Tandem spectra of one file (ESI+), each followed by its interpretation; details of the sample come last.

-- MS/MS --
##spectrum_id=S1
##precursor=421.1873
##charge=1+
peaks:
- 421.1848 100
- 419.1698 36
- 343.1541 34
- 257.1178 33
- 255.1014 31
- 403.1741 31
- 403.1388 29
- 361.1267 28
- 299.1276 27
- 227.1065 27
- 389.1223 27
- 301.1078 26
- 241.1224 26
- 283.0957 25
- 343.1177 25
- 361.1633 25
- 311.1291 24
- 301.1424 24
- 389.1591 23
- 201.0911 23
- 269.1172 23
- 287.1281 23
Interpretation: Likely formula C22H28O8 ([M+H]+, ion C22H29O8+). Estimated probability 0.92. It comes off at 6.8 min.
Fragment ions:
- 201.0911 C13H13O2+
- 227.1065 C15H15O2+ (loss of C7H14O6)
- 241.1224 C16H17O2+ (loss of C6H12O6)
- 255.1014 C16H15O3+ (loss of C6H14O5)
- 257.1178 C16H17O3+ (loss of C6H12O5)
- 269.1172 C17H17O3+ (loss of C5H12O5)
- 287.1281 C17H19O4+ (loss of C5H10O4)
- 299.1276 C18H19O4+ (loss of C4H10O4)
- 301.1078 C17H17O5+ (loss of C5H12O3)
- 311.1291 C19H19O4+ (loss of C3H10O4)
- 343.1177 C19H19O6+ (loss of C3H10O2)
- 343.1541 C20H23O5+ (loss of C2H6O3)
- 389.1591 C21H25O7+ (loss of CH4O)
- 403.1741 C22H27O7+ (loss of H2O)
- 421.1848 precursor
Ranked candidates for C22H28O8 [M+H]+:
- COC1=C(OC)C(=O)C2(C)C(C1)CC1OC(=O)CC3C(CO)=C(OC)C(=O)C2C13C: 0.07
- COC(=O)C(CC=O)C1(C)CCC2C(=O)OC(c3ccoc3)CC2(C)C1C(=O)OC: 0.06
- not listed: 0.87

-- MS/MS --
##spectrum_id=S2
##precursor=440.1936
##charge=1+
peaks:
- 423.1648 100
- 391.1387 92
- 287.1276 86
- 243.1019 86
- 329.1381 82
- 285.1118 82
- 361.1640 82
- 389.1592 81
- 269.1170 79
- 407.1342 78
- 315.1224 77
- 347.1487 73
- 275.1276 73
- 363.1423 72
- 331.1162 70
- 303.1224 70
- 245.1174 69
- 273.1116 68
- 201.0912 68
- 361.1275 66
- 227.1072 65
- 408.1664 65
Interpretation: Best ion formula, uncertain: C21H30NO9+. Estimated probability 0.59. It comes off at 6.8 min.
Fragment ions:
- 201.0912 C13H13O2+
- 227.1072 C15H15O2+
- 243.1019 C15H15O3+ (loss of C6H15NO6)
- 245.1174 C15H17O3+ (loss of C6H13NO6)
- 273.1116 C16H17O4+ (loss of C5H13NO5)
- 275.1276 C16H19O4+ (loss of C5H11NO5)
- 287.1276 C17H19O4+ (loss of C4H11NO5)
- 303.1224 C17H19O5+ (loss of C4H11NO4)
- 315.1224 C18H19O5+ (loss of C3H11NO4)
- 329.1381 C19H21O5+ (loss of C2H9NO4)
- 347.1487 C19H23O6+ (loss of C2H7NO3)
- 361.1275 C19H21O7+ (loss of C2H9NO2)
- 361.1640 C20H25O6+ (loss of CH5NO3)
- 391.1387 C20H23O8+ (loss of CH7NO)
- 408.1664 C20H26NO8+ (loss of CH4O)
- 423.1648 C21H27O9+ (loss of NH3)

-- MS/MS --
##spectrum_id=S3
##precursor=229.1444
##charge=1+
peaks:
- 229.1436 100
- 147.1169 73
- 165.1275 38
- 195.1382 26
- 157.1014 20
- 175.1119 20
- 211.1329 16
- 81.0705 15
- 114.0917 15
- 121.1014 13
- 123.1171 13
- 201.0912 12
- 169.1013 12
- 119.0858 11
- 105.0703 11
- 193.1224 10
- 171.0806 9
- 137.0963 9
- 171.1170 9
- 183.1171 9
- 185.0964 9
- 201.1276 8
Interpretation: Probably FA 12:2;O2, C12H20O4, as [M+H]+. Estimated probability 0.70. It comes off at 6.8 min.
Fragment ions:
- 81.0705 C6H9+ (loss of C6H12O4)
- 105.0703 C8H9+ (loss of C4H12O4)
- 119.0858 C9H11+ (loss of C3H10O4)
- 121.1014 C9H13+ (loss of C3H8O4)
- 123.1171 C9H15+ (loss of C3H6O4)
- 137.0963 C9H13O+ (loss of C3H8O3)
- 147.1169 C11H15+ (loss of CH6O4)
- 157.1014 C12H13+ (loss of H8O4)
- 165.1275 C11H17O+ (loss of CH2O2 + H2O)
- 175.1119 C12H15O+ (loss of 3 H2O)
- 193.1224 C12H17O2+ (loss of 2 H2O)
- 211.1329 C12H19O3+ (loss of H2O)
- 229.1436 precursor

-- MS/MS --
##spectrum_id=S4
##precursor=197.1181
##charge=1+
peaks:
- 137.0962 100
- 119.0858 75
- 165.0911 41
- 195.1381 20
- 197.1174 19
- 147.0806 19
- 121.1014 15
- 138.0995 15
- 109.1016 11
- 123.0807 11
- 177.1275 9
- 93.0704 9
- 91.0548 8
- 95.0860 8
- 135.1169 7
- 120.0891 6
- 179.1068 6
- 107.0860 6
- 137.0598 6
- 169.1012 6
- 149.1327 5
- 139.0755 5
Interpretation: Likely formula C11H16O3 ([M+H]+, ion C11H17O3+). Estimated probability 0.83. It comes off at 6.9 min.
Fragment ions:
- 91.0548 C7H7+ (loss of C4H10O3)
- 93.0704 C7H9+ (loss of C4H8O3)
- 95.0860 C7H11+ (loss of C4H6O3)
- 107.0860 C8H11+ (loss of C3H6O3)
- 109.1016 C8H13+ (loss of C3H4O3)
- 119.0858 C9H11+ (loss of C2H6O3)
- 121.1014 C9H13+ (loss of C2H4O3)
- 123.0807 C8H11O+ (loss of C3H6O2)
- 135.1169 C10H15+ (loss of CH2O3)
- 137.0598 C8H9O2+ (loss of C3H8O)
- 137.0962 C9H13O+ (loss of C2H4O2)
- 139.0755 C8H11O2+ (loss of C3H6O)
- 147.0806 C10H11O+ (loss of CH6O2)
- 165.0911 C10H13O2+ (loss of CH4O)
- 179.1068 C11H15O2+ (loss of H2O)
- 197.1174 precursor

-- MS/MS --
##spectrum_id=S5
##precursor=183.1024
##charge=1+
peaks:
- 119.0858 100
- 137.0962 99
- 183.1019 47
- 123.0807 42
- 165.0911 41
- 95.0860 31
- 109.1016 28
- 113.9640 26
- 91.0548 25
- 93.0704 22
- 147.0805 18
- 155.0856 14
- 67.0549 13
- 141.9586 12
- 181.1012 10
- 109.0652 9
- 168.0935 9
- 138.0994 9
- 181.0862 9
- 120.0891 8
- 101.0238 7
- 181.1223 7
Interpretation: Likely formula C10H14O3 ([M+H]+, ion C10H15O3+). This scan alone may not settle the call. Estimated probability 0.76. It comes off at 6.9 min.
Fragment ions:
- 67.0549 C5H7+ (loss of C5H8O3)
- 91.0548 C7H7+ (loss of C3H8O3)
- 93.0704 C7H9+ (loss of C3H6O3)
- 95.0860 C7H11+ (loss of C3H4O3)
- 101.0238 C4H5O3+ (loss of C6H10)
- 109.0652 C7H9O+ (loss of C3H6O2)
- 109.1016 C8H13+ (loss of C2H2O3)
- 119.0858 C9H11+ (loss of CH2O2 + H2O)
- 123.0807 C8H11O+ (loss of C2H4O2)
- 137.0962 C9H13O+ (loss of CH2O2)
- 147.0805 C10H11O+ (loss of 2 H2O)
- 165.0911 C10H13O2+ (loss of H2O)
- 183.1019 precursor

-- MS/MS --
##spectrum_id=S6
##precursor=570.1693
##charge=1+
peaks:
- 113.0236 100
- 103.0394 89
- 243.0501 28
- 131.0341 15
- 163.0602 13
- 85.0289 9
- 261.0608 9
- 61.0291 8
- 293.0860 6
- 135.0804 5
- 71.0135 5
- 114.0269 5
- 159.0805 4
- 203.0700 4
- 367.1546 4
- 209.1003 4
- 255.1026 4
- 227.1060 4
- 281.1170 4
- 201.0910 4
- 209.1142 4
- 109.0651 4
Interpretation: Likely formula C21H28O17 ([M+NH4]+, ion C21H32NO17+). Estimated probability 0.88. It comes off at 6.9 min.
Fragment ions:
- 61.0291 C2H5O2+
- 71.0135 C3H3O2+
- 85.0289 C4H5O2+
- 103.0394 C4H7O3+
- 113.0236 C5H5O3+
- 131.0341 C5H7O4+
- 135.0804 C9H11O+
- 159.0805 C11H11O+
- 163.0602 C6H11O5+
- 203.0700 C12H11O3+
- 243.0501 C10H11O7+
- 261.0608 C10H13O8+
- 293.0860 C11H17O9+

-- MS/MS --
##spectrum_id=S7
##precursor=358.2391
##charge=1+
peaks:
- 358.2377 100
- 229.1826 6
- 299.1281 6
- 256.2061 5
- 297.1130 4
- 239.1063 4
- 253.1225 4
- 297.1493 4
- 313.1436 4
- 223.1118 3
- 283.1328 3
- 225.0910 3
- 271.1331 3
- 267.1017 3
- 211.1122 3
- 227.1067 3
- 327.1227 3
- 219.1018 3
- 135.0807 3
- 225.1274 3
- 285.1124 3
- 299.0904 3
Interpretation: Best ion formula, uncertain: C22H32NO3+. It comes off at 6.9 min.

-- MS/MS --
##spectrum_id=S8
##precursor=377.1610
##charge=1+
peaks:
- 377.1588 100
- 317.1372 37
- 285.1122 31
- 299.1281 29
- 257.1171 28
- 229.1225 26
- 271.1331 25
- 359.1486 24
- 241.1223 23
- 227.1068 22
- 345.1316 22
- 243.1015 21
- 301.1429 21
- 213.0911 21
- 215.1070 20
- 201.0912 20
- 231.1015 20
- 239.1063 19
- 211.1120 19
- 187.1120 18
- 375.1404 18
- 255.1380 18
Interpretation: Likely formula C20H24O7 ([M+H]+, ion C20H25O7+). Estimated probability 0.93. It comes off at 6.9 min.
Fragment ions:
- 187.1120 C13H15O+ (loss of C7H10O6)
- 201.0912 C13H13O2+ (loss of C7H12O5)
- 211.1120 C15H15O+ (loss of C5H10O6)
- 213.0911 C14H13O2+ (loss of C6H12O5)
- 215.1070 C14H15O2+ (loss of C6H10O5)
- 227.1068 C15H15O2+ (loss of C5H10O5)
- 229.1225 C15H17O2+ (loss of C5H8O5)
- 231.1015 C14H15O3+ (loss of C6H10O4)
- 239.1063 C16H15O2+ (loss of C4H10O5)
- 241.1223 C16H17O2+ (loss of C4H8O5)
- 243.1015 C15H15O3+ (loss of C5H10O4)
- 255.1380 C17H19O2+ (loss of C3H6O5)
- 257.1171 C16H17O3+ (loss of C4H8O4)
- 271.1331 C17H19O3+ (loss of C3H6O4)
- 285.1122 C17H17O4+ (loss of C3H8O3)
- 299.1281 C18H19O4+ (loss of C2H6O3)
- 301.1429 C18H21O4+ (loss of C2H4O3)
- 359.1486 C20H23O6+ (loss of H2O)
- 377.1588 precursor

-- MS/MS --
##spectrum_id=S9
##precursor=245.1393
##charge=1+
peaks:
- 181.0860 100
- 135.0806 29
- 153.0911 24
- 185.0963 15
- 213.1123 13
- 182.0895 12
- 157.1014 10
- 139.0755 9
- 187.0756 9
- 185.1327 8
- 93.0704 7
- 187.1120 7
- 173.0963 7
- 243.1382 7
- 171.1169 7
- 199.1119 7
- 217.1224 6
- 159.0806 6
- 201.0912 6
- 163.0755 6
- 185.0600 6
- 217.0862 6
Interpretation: Best ion formula, uncertain: C12H21O5+. This ion alone may not settle the call. Estimated probability 0.67. It comes off at 6.9 min.
Fragment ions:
- 93.0704 C7H9+ (loss of C5H12O5)
- 135.0806 C9H11O+ (loss of C3H10O4)
- 139.0755 C8H11O2+ (loss of C4H10O3)
- 153.0911 C9H13O2+ (loss of C3H8O3)
- 159.0806 C11H11O+ (loss of CH10O4)
- 163.0755 C10H11O2+ (loss of C2H10O3)
- 173.0963 C12H13O+ (loss of H8O4)
- 181.0860 C10H13O3+ (loss of C2H8O2)
- 213.1123 C11H17O4+ (loss of CH4O)

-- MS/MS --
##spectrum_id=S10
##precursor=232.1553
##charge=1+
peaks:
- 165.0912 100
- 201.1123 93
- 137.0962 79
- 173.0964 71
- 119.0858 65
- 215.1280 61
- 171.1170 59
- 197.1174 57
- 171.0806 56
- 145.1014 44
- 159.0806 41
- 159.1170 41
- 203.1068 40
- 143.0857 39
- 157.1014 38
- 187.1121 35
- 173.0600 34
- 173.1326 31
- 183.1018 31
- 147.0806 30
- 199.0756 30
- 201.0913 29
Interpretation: Ion formula C11H22NO4+; adduct and structure open. This ion alone may not settle the call. It comes off at 6.9 min.

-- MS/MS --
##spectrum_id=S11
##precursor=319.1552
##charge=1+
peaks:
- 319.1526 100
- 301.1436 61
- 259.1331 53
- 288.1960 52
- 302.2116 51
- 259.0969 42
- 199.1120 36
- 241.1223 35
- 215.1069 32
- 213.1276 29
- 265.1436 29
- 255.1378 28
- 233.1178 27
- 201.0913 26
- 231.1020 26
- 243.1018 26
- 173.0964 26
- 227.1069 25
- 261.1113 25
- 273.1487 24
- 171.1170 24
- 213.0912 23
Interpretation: Likely formula C18H22O5 ([M+H]+, ion C18H23O5+). Estimated probability 0.83. It comes off at 6.9 min.
Fragment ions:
- 171.1170 C13H15+ (loss of C5H8O5)
- 173.0964 C12H13O+ (loss of C6H10O4)
- 199.1120 C14H15O+ (loss of C4H8O4)
- 201.0913 C13H13O2+ (loss of C5H10O3)
- 213.0912 C14H13O2+ (loss of C4H10O3)
- 213.1276 C15H17O+ (loss of C3H6O4)
- 215.1069 C14H15O2+ (loss of C4H8O3)
- 227.1069 C15H15O2+ (loss of C3H8O3)
- 231.1020 C14H15O3+ (loss of C4H8O2)
- 233.1178 C14H17O3+ (loss of C4H6O2)
- 241.1223 C16H17O2+ (loss of C2H6O3)
- 243.1018 C15H15O3+ (loss of C3H8O2)
- 255.1378 C17H19O2+ (loss of CH2O2 + H2O)
- 259.0969 C15H15O4+ (loss of C3H8O)
- 259.1331 C16H19O3+ (loss of C2H4O2)
- 261.1113 C15H17O4+ (loss of C3H6O)
- 265.1436 C15H21O4+ (loss of C3H2O)
- 273.1487 C17H21O3+ (loss of CH2O2)
- 301.1436 C18H21O4+ (loss of H2O)
- 319.1526 precursor

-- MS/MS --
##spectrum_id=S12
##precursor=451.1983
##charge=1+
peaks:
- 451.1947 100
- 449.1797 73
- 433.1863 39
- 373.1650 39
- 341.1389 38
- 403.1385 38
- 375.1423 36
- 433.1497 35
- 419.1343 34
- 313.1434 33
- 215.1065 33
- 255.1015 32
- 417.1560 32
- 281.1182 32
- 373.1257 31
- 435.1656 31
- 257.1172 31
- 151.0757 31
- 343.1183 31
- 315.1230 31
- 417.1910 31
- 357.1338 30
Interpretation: Best ion formula, uncertain: C23H31O9+. Estimated probability 0.81. It comes off at 7.0 min.
Fragment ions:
- 151.0757 C9H11O2+
- 215.1065 C14H15O2+
- 255.1015 C16H15O3+ (loss of C7H16O6)
- 257.1172 C16H17O3+ (loss of C7H14O6)
- 313.1434 C19H21O4+ (loss of C4H10O5)
- 315.1230 C18H19O5+ (loss of C5H12O4)
- 341.1389 C20H21O5+ (loss of C3H10O4)
- 357.1338 C20H21O6+ (loss of C3H10O3)
- 373.1650 C21H25O6+ (loss of C2H6O3)
- 403.1385 C21H23O8+ (loss of C2H8O)
- 417.1560 C22H25O8+ (loss of CH6O)
- 433.1863 C23H29O8+ (loss of H2O)
- 435.1656 C22H27O9+ (loss of CH4)
- 451.1947 precursor

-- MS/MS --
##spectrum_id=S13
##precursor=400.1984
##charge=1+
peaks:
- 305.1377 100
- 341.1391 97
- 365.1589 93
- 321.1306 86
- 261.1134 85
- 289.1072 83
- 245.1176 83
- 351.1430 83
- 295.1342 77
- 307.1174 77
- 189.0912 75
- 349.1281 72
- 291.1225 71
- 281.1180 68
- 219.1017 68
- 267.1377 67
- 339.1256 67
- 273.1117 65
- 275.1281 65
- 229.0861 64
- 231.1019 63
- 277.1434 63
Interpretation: Best ion formula, uncertain: C19H30NO8+. Estimated probability 0.59. It comes off at 7.0 min.
Fragment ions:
- 189.0912 C12H13O2+
- 219.1017 C13H15O3+ (loss of C6H15NO5)
- 267.1377 C18H19O2+ (loss of CH11NO6)
- 273.1117 C16H17O4+ (loss of C3H13NO4)
- 275.1281 C16H19O4+ (loss of C3H11NO4)
- 277.1434 C16H21O4+ (loss of C3H9NO4)
- 281.1180 C18H17O3+ (loss of CH13NO5)
- 289.1072 C16H17O5+ (loss of C3H13NO3)
- 291.1225 C16H19O5+ (loss of C3H11NO3)
- 305.1377 C17H21O5+ (loss of C2H9NO3)
- 307.1174 C16H19O6+ (loss of C3H11NO2)
- 351.1430 C18H23O7+ (loss of CH7NO)
- 365.1589 C19H25O7+ (loss of H2O + NH3)

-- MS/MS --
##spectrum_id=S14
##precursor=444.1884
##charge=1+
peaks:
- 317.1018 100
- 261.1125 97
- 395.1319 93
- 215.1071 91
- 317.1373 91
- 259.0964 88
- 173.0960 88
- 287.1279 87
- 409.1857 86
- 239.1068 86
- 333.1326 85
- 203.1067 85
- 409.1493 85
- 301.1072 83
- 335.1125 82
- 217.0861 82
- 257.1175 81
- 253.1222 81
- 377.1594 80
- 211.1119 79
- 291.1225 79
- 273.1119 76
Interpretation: Best ion formula, uncertain: C20H30NO10+. Estimated probability 0.57. It comes off at 7.0 min.
Fragment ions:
- 173.0960 C12H13O+
- 203.1067 C13H15O2+
- 211.1119 C15H15O+
- 215.1071 C14H15O2+
- 217.0861 C13H13O3+
- 239.1068 C16H15O2+
- 253.1222 C17H17O2+ (loss of C3H13NO8)
- 261.1125 C15H17O4+ (loss of C5H13NO6)
- 287.1279 C17H19O4+ (loss of C3H11NO6)
- 291.1225 C16H19O5+ (loss of C4H11NO5)
- 301.1072 C17H17O5+ (loss of C3H13NO5)
- 317.1018 C17H17O6+ (loss of C3H13NO4)
- 317.1373 C18H21O5+ (loss of C2H9NO5)
- 333.1326 C18H21O6+ (loss of C2H9NO4)
- 335.1125 C17H19O7+ (loss of C3H11NO3)
- 409.1493 C20H25O9+ (loss of H2O + NH3)

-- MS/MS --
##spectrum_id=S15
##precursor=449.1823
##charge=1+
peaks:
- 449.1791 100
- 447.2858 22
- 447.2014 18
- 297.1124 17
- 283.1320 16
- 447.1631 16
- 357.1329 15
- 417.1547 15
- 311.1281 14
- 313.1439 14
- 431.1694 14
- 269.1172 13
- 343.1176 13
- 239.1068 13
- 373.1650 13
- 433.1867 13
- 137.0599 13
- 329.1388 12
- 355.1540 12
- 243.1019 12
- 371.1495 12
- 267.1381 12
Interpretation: Best ion formula, uncertain: C23H29O9+. Estimated probability 0.88. It comes off at 7.0 min.
Fragment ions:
- 137.0599 C8H9O2+
- 239.1068 C16H15O2+
- 243.1019 C15H15O3+
- 267.1381 C18H19O2+ (loss of C5H10O7)
- 269.1172 C17H17O3+ (loss of C6H12O6)
- 283.1320 C18H19O3+ (loss of C5H10O6)
- 297.1124 C18H17O4+ (loss of C5H12O5)
- 311.1281 C19H19O4+ (loss of C4H10O5)
- 313.1439 C19H21O4+ (loss of C4H8O5)
- 329.1388 C19H21O5+ (loss of C4H8O4)
- 343.1176 C19H19O6+ (loss of C4H10O3)
- 355.1540 C21H23O5+ (loss of C2H6O4)
- 357.1329 C20H21O6+ (loss of C3H8O3)
- 371.1495 C21H23O6+ (loss of C2H6O3)
- 373.1650 C21H25O6+ (loss of C2H4O3)
- 417.1547 C22H25O8+ (loss of CH4O)
- 431.1694 C23H27O8+ (loss of H2O)
- 449.1791 precursor

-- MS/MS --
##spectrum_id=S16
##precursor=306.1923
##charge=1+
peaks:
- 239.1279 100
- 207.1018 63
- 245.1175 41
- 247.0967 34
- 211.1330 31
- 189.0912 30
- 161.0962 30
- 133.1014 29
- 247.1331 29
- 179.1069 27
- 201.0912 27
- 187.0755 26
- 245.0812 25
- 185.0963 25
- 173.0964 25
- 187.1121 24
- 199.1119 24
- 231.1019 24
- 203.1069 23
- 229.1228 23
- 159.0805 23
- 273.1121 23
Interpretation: Best ion formula, uncertain: C14H28NO6+. This ion alone may not settle the call. Estimated probability 0.86. It comes off at 7.0 min.
Fragment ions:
- 133.1014 C10H13+ (loss of C4H15NO6)
- 159.0805 C11H11O+ (loss of C3H17NO5)
- 161.0962 C11H13O+ (loss of C3H15NO5)
- 173.0964 C12H13O+ (loss of C2H15NO5)
- 179.1069 C11H15O2+ (loss of C3H13NO4)
- 187.1121 C13H15O+ (loss of CH13NO5)
- 189.0912 C12H13O2+ (loss of C2H15NO4)
- 203.1069 C13H15O2+ (loss of CH13NO4)
- 207.1018 C12H15O3+ (loss of C2H13NO3)
- 211.1330 C12H19O3+ (loss of C2H9NO3)
- 239.1279 C13H19O4+ (loss of CH9NO2)

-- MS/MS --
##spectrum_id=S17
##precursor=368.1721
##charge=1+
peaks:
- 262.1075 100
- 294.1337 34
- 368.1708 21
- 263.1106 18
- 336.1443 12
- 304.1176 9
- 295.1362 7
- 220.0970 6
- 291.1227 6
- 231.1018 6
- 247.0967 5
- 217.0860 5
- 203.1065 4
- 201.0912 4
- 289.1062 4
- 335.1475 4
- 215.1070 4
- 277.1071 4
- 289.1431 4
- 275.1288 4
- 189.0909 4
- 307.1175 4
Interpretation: Best ion formula, uncertain: C18H26NO7+. Estimated probability 0.72. It comes off at 7.0 min.
Fragment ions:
- 189.0909 C12H13O2+ (loss of C6H13NO5)
- 201.0912 C13H13O2+ (loss of C5H13NO5)
- 203.1065 C13H15O2+ (loss of C5H11NO5)
- 215.1070 C14H15O2+ (loss of C4H11NO5)
- 217.0860 C13H13O3+ (loss of C5H13NO4)
- 220.0970 C12H14NO3+ (loss of C6H12O4)
- 231.1018 C14H15O3+ (loss of C4H11NO4)
- 247.0967 C14H15O4+ (loss of C4H11NO3)
- 262.1075 C14H16NO4+ (loss of C4H10O3)
- 275.1288 C16H19O4+ (loss of C2H7NO3)
- 277.1071 C15H17O5+ (loss of C3H9NO2)
- 289.1062 C16H17O5+ (loss of C2H9NO2)
- 289.1431 C17H21O4+ (loss of CH5NO3)
- 291.1227 C16H19O5+ (loss of C2H7NO2)
- 294.1337 C15H20NO5+ (loss of C3H6O2)
- 304.1176 C16H18NO5+ (loss of C2H8O2)
- 307.1175 C16H19O6+ (loss of C2H7NO)
- 336.1443 C17H22NO6+ (loss of CH4O)
- 368.1708 precursor

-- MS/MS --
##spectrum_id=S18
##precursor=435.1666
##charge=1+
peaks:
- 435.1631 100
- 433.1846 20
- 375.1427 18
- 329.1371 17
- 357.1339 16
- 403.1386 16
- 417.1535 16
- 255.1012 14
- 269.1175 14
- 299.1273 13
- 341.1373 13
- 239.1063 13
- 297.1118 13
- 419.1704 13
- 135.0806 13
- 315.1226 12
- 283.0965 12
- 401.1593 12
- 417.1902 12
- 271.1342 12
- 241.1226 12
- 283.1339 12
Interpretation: Best ion formula, uncertain: C22H27O9+. Estimated probability 0.88. It comes off at 7.0 min.
Fragment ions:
- 135.0806 C9H11O+
- 239.1063 C16H15O2+ (loss of C6H12O7)
- 241.1226 C16H17O2+ (loss of C6H10O7)
- 255.1012 C16H15O3+ (loss of C6H12O6)
- 269.1175 C17H17O3+ (loss of C5H10O6)
- 271.1342 C17H19O3+ (loss of C5H8O6)
- 283.0965 C17H15O4+ (loss of C5H12O5)
- 283.1339 C18H19O3+ (loss of C4H8O6)
- 297.1118 C18H17O4+ (loss of C4H10O5)
- 299.1273 C18H19O4+ (loss of C4H8O5)
- 315.1226 C18H19O5+ (loss of C4H8O4)
- 341.1373 C20H21O5+ (loss of C2H6O4)
- 357.1339 C20H21O6+ (loss of C2H6O3)
- 375.1427 C20H23O7+ (loss of C2H4O2)
- 403.1386 C21H23O8+ (loss of CH4O)
- 417.1535 C22H25O8+ (loss of H2O)
- 435.1631 precursor

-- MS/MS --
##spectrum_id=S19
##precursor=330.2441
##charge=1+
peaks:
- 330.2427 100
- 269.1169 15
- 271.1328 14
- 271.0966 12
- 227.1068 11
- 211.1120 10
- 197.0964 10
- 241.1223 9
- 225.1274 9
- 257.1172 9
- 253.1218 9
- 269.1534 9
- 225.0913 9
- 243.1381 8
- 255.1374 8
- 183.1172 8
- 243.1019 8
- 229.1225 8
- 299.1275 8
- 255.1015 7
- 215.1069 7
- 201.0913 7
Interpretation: Best ion formula, uncertain: C21H32NO2+. It comes off at 7.0 min.

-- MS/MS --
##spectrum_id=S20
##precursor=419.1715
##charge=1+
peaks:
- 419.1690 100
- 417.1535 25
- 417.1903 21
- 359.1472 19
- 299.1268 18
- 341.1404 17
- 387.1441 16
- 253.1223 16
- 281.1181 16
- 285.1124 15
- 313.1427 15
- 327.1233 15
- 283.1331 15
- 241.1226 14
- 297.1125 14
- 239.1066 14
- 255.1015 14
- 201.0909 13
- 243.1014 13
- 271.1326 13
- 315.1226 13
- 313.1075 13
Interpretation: Likely formula C22H26O8 ([M+H]+, ion C22H27O8+). Estimated probability 0.74. It comes off at 7.0 min.
Fragment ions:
- 201.0909 C13H13O2+
- 239.1066 C16H15O2+ (loss of C6H12O6)
- 241.1226 C16H17O2+ (loss of C6H10O6)
- 243.1014 C15H15O3+ (loss of C7H12O5)
- 253.1223 C17H17O2+ (loss of C5H10O6)
- 255.1015 C16H15O3+ (loss of C6H12O5)
- 271.1326 C17H19O3+ (loss of C5H8O5)
- 281.1181 C18H17O3+ (loss of C4H10O5)
- 283.1331 C18H19O3+ (loss of C4H8O5)
- 285.1124 C17H17O4+ (loss of C5H10O4)
- 297.1125 C18H17O4+ (loss of C4H10O4)
- 299.1268 C18H19O4+ (loss of C4H8O4)
- 313.1075 C18H17O5+ (loss of C4H10O3)
- 313.1427 C19H21O4+ (loss of C3H6O4)
- 315.1226 C18H19O5+ (loss of C4H8O3)
- 327.1233 C19H19O5+ (loss of C3H8O3)
- 341.1404 C20H21O5+ (loss of C2H6O3)
- 387.1441 C21H23O7+ (loss of CH4O)
- 419.1690 precursor

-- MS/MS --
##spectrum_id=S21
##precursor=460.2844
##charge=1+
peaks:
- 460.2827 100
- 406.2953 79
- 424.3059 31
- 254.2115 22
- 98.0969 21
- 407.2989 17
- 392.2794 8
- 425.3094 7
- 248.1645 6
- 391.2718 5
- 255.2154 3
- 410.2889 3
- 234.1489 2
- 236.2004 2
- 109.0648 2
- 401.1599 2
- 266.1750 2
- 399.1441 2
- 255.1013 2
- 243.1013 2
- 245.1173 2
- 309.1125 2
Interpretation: Neutral losses: HCl to 424.3059. Low-mass fragments fit 98.0969 C6H12N+. It comes off at 7.1 min.

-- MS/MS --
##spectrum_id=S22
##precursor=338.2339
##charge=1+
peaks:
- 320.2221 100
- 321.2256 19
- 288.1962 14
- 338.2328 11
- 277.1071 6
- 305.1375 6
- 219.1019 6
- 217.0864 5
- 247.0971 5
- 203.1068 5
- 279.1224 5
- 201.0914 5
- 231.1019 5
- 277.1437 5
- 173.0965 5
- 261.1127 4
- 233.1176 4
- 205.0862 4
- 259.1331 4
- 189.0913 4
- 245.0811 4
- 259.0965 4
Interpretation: Likely formula C19H31NO4 ([M+H]+, ion C19H32NO4+). Estimated probability 0.85. It comes off at 7.1 min.
Fragment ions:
- 173.0965 C12H13O+ (loss of C7H19NO3)
- 288.1962 C18H26NO2+ (loss of CH6O2)
- 320.2221 C19H30NO3+ (loss of H2O)
- 338.2328 precursor

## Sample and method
Listed for the study as a whole: Synechococcus, environmental samples
MS platform: Q Exactive HF-X
Study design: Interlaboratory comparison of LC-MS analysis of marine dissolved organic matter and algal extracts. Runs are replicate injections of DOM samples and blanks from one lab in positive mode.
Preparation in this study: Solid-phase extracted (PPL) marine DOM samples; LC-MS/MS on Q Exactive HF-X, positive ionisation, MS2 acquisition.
Method: positive mode, MS2, Q Exactive HF-X
Dataset: DOM Interlab-LCMS 2021 - lab 18
Tags: DOM, Interlab LCMS
MassIVE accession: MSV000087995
